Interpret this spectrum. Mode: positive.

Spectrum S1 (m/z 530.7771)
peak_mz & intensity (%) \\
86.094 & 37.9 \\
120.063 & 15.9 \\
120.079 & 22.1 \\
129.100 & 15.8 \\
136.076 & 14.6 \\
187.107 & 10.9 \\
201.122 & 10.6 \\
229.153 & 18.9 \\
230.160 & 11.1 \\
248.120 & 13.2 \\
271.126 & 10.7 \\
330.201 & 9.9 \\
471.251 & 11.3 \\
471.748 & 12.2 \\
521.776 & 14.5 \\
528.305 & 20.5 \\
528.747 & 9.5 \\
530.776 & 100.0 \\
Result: Small ions: 136.076 C8H10NO+. Eluted at 145 s.

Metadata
Sample origin: Mus musculus
MS platform: maXis
Genotype: Cd8a knockout
Time: 6 months
Strain: C57Bl/6
Antibiotics: none
Extract: ethanol-water (9:1)
Method: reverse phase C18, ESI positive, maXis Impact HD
Material: feces
Treatment: high-fat diet
Health: NASH, obesity, CD8KO
Title: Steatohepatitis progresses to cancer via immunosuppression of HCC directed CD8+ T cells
Tags: Steatohepatitis, cancer, immunosuppression, NASH, NAFLD, HCC
